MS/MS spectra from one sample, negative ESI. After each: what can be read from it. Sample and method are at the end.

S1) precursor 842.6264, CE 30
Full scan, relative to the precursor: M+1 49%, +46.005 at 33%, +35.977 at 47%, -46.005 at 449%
{m/z = 796.6467, y = 2 / m/z = 782.6116, y = 100, annotation = C45H84NO9- (C2H4O2 lost)}
Assignment: Ion formula probably C47H88NO11-. (p = 0.57). RT = 109 s

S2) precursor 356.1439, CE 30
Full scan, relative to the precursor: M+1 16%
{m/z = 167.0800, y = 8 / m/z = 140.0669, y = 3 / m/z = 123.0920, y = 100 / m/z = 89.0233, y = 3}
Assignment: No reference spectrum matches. Tentative formulas, best first: C15H22N3O7- (95% of fragment height). RT = 109 s

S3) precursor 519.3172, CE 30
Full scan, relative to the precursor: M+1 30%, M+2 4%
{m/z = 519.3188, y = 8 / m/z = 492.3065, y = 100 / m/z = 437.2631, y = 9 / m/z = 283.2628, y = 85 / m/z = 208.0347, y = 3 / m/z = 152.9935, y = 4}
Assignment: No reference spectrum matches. Tentative formulas, best first: C27H43N4O6- (100% of fragment height); C25H48N2O7P- (100% of fragment height). Precursor loses HCN to 492.3065. RT = 109 s

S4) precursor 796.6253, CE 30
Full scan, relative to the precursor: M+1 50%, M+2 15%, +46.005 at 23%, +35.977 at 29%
{m/z = 796.6272, y = 100, annotation = C46H86NO9- precursor / m/z = 755.5550, y = 1 / m/z = 634.5717, y = 2, annotation = C40H76NO4- / m/z = 619.3703, y = 1 / m/z = 616.5625, y = 5, annotation = C40H74NO3- / m/z = 607.1794, y = 1 / m/z = 592.3529, y = 1 / m/z = 119.0328, y = 1 / m/z = 89.0215, y = 1}
Assignment: Likely the lipid HexCer 40:2;O3 (C46H87NO9, [M-H]-). A better scan would help confirm this. (p = 0.85). RT = 110 s

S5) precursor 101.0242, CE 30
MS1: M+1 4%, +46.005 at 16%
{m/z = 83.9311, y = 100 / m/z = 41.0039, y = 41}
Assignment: Composition C4H5O3-; not identified further. A better scan would help confirm this. Some main peaks are unassigned, so the spectrum may be mixed. RT = 110 s

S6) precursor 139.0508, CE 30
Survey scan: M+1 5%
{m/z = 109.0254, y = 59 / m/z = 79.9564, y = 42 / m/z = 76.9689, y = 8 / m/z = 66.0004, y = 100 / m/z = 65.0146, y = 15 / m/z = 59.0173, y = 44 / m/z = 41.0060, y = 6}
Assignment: Ion formula probably C6H7N2O2-. Some main peaks are unassigned, so the spectrum may be mixed. RT = 111 s

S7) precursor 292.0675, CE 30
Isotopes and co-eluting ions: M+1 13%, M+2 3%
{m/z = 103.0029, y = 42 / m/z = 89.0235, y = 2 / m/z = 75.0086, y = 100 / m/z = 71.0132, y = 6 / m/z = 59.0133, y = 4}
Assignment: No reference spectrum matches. Tentative formulas, best first: C10H14NO9- (100% of fragment height); C11H18NO4S2- (100% of fragment height). The first would be C10H15NO9 as [M-H]-. If C10H14NO9-: peaks explained: 103.0029 C3H3O4-, 75.0086 C2H3O3-, 71.0132 C3H3O2-. RT = 111 s

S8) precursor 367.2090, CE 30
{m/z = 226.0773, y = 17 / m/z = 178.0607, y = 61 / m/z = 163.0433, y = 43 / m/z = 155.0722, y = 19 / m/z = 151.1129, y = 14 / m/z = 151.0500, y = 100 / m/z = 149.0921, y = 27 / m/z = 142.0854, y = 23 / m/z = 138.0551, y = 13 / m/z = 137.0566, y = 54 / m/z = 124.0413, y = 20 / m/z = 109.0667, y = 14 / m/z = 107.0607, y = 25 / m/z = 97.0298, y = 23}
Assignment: Ion formula probably C20H31O6-. A better scan would help confirm this. Some main peaks are unassigned, so the spectrum may be mixed. The spectrum may be mixed. RT = 111 s

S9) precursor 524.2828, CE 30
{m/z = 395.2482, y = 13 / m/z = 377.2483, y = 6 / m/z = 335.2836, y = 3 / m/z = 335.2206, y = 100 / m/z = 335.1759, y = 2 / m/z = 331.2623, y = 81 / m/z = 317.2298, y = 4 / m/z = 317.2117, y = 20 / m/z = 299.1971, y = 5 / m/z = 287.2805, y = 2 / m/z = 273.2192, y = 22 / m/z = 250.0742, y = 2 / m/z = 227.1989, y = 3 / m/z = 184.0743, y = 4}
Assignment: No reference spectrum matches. Tentative formulas, best first: C27H43NO7P- (100% of fragment height). RT = 111 s

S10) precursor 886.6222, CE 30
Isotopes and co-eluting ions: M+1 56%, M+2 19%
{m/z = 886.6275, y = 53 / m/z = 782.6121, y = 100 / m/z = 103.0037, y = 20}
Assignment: Ion formula probably C48H89NO11P-. Another ion of the same compound would help confirm this. RT = 111 s

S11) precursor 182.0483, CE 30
{m/z = 108.0214, y = 7 / m/z = 96.9608, y = 100, annotation = HO4S- (C5H11N lost) / m/z = 79.9553, y = 11}
Assignment: Ion C5H12NO4S-, likely [M-H]- of C5H13NO4S; structure open. Likely class: Organic sulfuric acids and derivatives. (p = 0.85). RT = 111 s.
Chance of each structure for C5H13NO4S [M-H]-: CCCNCCOS(=O)(=O)O (in silico) 10% | CC(C)(CN)COS(=O)(=O)O (in silico) 3% | none of these 87%

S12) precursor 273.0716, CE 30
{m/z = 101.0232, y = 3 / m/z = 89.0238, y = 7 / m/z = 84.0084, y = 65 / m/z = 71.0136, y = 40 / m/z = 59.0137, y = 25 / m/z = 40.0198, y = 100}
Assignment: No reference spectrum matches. Tentative formulas, best first: C10H13N2O7- (97% of fragment height). The first would be C10H14N2O7 as [M-H]-. If C10H13N2O7-: fragments: 89.0238 C3H5O3-, 84.0084 C3H2NO2-, 71.0136 C3H3O2-, 59.0137 C2H3O2-, 40.0198 C2H2N-. RT = 111 s

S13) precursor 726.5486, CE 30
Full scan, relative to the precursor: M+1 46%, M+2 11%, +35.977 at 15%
{m/z = 726.5505, y = 100, annotation = C41H76NO9- precursor / m/z = 712.5110, y = 2 / m/z = 699.5010, y = 1 / m/z = 685.4782, y = 1 / m/z = 564.5095, y = 2, annotation = C39H66NO- / m/z = 564.4875, y = 2, annotation = C31H66NO7- / m/z = 546.4930, y = 5, annotation = C35H64NO3- / m/z = 546.4781, y = 6 / m/z = 528.4689, y = 1 / m/z = 271.2301, y = 1 / m/z = 179.0562, y = 1, annotation = C6H11O6- / m/z = 119.0366, y = 2, annotation = C4H7O4- / m/z = 89.0239, y = 1, annotation = C3H5O3-}
Assignment: Ion C41H76NO9-, likely [M-H]- of C41H77NO9; structure open. Likely class: Sphingolipids. A better scan would help confirm this. (p = 0.93). RT = 111 s

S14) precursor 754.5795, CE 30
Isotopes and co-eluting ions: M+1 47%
{m/z = 754.5809, y = 100, annotation = C43H80NO9- precursor / m/z = 752.1811, y = 1 / m/z = 726.5436, y = 2, annotation = C41H76NO9- (C2H4 lost) / m/z = 592.5324, y = 3, annotation = C37H70NO4- / m/z = 592.5107, y = 1 / m/z = 574.5135, y = 6 / m/z = 305.2281, y = 1, annotation = C23H29- / m/z = 304.2311, y = 1, annotation = C19H30NO2- / m/z = 292.2682, y = 1 / m/z = 179.0532, y = 1 / m/z = 119.0341, y = 1, annotation = C4H7O4- / m/z = 89.0254, y = 1, annotation = C3H5O3-}
Assignment: Likely the lipid HexCer 37:2;O3 (C43H81NO9, [M-H]-). (p = 0.89). RT = 112 s

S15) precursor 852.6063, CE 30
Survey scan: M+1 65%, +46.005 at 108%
{m/z = 852.6083, y = 8, annotation = C48H87NO9P- precursor / m/z = 812.5523, y = 5 / m/z = 778.5731, y = 100, annotation = C45H81NO7P- (C3H6O2 lost) / m/z = 767.5643, y = 2}
Assignment: Likely the lipid PC O-38:5 (C46H84NO7P, [M+CH3COO]-). (p = 0.78). RT = 112 s

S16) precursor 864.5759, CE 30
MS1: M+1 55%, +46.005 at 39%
{m/z = 864.5732, y = 10, annotation = C48H83NO10P- precursor / m/z = 804.5878, y = 2 / m/z = 790.5325, y = 100, annotation = C45H77NO8P- (C3H6O2 lost) / m/z = 782.6071, y = 3 / m/z = 780.5891, y = 12 / m/z = 327.2271, y = 3 / m/z = 255.2322, y = 2}
Assignment: Tentatively the lipid PC 38:6 (C46H80NO8P, [M+CH3COO]-). (p = 0.54). RT = 112 s

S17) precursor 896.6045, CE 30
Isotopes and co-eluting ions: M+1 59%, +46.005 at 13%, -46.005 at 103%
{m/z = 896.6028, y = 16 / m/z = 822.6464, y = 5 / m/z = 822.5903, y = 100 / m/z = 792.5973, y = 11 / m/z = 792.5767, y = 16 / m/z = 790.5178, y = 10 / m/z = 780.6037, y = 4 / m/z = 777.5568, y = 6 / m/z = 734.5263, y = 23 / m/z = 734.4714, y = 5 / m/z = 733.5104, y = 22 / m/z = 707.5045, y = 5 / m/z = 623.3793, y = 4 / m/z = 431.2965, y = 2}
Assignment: Ion formula probably C49H87NO11P-. Another ion of the same compound would help confirm this. RT = 112 s

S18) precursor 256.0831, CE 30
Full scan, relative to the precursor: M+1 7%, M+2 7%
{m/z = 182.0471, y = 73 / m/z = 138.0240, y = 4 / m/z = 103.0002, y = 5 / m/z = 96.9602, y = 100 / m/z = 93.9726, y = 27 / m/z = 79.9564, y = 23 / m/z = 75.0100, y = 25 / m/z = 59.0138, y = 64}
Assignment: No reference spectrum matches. Formula: undetermined. Small ions: 75.0100 C2H3O3-, 59.0138 C2H3O2-. RT = 113 s

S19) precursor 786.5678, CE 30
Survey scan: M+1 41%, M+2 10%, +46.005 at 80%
{m/z = 726.5449, y = 100, annotation = C41H76NO9- (C2H4O2 lost)}
Assignment: Likely the lipid HexCer 36:2;O3 (C42H79NO9, [M+HCOO]-). (p = 0.72). RT = 113 s

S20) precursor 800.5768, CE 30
{m/z = 773.5520, y = 11 / m/z = 773.5388, y = 3 / m/z = 754.6033, y = 3 / m/z = 753.5609, y = 4 / m/z = 750.5970, y = 13 / m/z = 750.5443, y = 100 / m/z = 750.4907, y = 6 / m/z = 741.5117, y = 6, annotation = C41H74O9P- (C3H9N lost) / m/z = 740.5700, y = 4 / m/z = 726.5500, y = 59 / m/z = 726.5129, y = 7, annotation = C40H73NO8P- (C4H10O lost) / m/z = 319.2188, y = 5 / m/z = 301.2193, y = 4 / m/z = 193.0296, y = 4}
Assignment: Ion formula probably C44H83NO9P-. (p = 0.53) The spectrum may be mixed. RT = 114 s

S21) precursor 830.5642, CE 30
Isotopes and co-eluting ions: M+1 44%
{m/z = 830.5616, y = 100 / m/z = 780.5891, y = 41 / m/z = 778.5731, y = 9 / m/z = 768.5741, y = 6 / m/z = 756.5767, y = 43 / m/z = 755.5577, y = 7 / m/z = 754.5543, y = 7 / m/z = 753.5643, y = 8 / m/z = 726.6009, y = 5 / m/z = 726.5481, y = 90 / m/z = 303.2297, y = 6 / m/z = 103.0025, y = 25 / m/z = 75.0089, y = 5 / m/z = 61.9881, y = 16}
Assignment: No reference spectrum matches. Formula: undetermined. Small ions: 103.0025 C3H3O4-, 75.0089 C2H3O3-. RT = 114 s

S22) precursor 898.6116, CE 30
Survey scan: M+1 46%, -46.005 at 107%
{m/z = 898.6212, y = 29, annotation = C49H89NO11P- precursor / m/z = 824.6370, y = 6 / m/z = 824.5988, y = 17 / m/z = 794.7238, y = 4 / m/z = 794.6045, y = 100 / m/z = 779.5834, y = 32, annotation = C42H84O10P- / m/z = 778.5791, y = 4 / m/z = 736.5404, y = 47 / m/z = 736.4914, y = 4 / m/z = 735.5344, y = 33 / m/z = 735.5114, y = 36 / m/z = 726.5380, y = 5, annotation = C41H77NO7P- / m/z = 709.5130, y = 20, annotation = C41H74O7P- / m/z = 103.0029, y = 7, annotation = C3H3O4-}
Assignment: Ion formula probably C49H89NO11P-. Another ion of the same compound would help confirm this. (p = 0.75). RT = 114 s

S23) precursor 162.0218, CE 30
{m/z = 70.0304, y = 32, annotation = C3H4NO- (C2H4O2S lost) / m/z = 61.9872, y = 30 / m/z = 44.0139, y = 77, annotation = CH2NO- / m/z = 41.9964, y = 100}
Assignment: Composition C5H8NO3S-; not identified further. A better scan would help confirm this. (p = 0.96) The spectrum may be mixed. RT = 114 s

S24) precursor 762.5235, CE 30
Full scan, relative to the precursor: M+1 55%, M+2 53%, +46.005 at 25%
{m/z = 762.5299, y = 100, annotation = C41H77ClNO9- precursor / m/z = 726.5900, y = 3 / m/z = 726.5574, y = 40, annotation = C41H76NO9- (HCl lost) / m/z = 726.5194, y = 2 / m/z = 688.5129, y = 1 / m/z = 564.4831, y = 1 / m/z = 546.4898, y = 2, annotation = C35H64NO3- / m/z = 179.0518, y = 3, annotation = C13H7O-}
Assignment: Tentatively the lipid HexCer 35:2;O3 (C41H77NO9, [M+Cl]-). Another ion of the same compound would help confirm this. (p = 0.51). RT = 114 s

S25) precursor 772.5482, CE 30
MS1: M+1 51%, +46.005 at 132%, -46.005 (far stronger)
{m/z = 726.5522, y = 5, annotation = C41H76NO9- (CH2O2 lost) / m/z = 712.5335, y = 100, annotation = C40H74NO9- (C2H4O2 lost) / m/z = 550.4697, y = 3 / m/z = 532.4661, y = 2}
Assignment: Ion formula probably C42H78NO11-. (p = 0.82). RT = 114 s

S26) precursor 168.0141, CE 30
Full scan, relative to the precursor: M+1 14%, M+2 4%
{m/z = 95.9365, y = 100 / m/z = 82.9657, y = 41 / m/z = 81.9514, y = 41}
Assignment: Ion formula probably C4H8NO4S-. What was isolated is the M+2 isotope of that ion. RT = 115 s

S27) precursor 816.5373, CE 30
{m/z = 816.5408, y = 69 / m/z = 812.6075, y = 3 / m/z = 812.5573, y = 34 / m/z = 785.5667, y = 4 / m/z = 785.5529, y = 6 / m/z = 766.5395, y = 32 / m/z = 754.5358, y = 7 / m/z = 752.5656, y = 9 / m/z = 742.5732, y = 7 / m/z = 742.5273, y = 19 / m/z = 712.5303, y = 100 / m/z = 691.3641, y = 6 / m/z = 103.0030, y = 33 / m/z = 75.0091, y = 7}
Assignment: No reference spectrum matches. Formula: undetermined. Small ions: 103.0030 C3H3O4-, 75.0091 C2H3O3-. RT = 115 s

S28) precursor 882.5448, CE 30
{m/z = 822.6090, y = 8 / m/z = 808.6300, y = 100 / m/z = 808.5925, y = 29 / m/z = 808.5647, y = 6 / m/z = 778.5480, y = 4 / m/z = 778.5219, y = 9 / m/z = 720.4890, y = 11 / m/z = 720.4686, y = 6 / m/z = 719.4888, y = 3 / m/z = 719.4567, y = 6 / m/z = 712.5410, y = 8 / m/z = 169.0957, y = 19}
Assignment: Ion formula probably C45H82NNaO12P-. Another ion of the same compound would help confirm this. Some main peaks are unassigned, so the spectrum may be mixed. The spectrum may be mixed. RT = 115 s

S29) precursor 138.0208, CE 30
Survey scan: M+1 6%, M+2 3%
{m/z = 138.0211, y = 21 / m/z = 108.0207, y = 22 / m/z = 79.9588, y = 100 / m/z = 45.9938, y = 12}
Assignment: Tentatively Homotaurine, NCCCS(=O)(=O)O (C3H9NO3S, [M-H]-). (p = 0.52). RT = 115 s.
Chance of each structure for C3H9NO3S [M-H]-: Homotaurine, NCCCS(=O)(=O)O 52% | N-Methyltaurine, CNCCS(=O)(=O)O 9% | none of these 39%

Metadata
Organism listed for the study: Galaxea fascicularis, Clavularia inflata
MS platform: ABI Sciex 6600 TripleTOF
Treatment: control (27 °C)
Method: HILIC, negative mode
Material: whole coral holobiont
Time: 72 h
Sample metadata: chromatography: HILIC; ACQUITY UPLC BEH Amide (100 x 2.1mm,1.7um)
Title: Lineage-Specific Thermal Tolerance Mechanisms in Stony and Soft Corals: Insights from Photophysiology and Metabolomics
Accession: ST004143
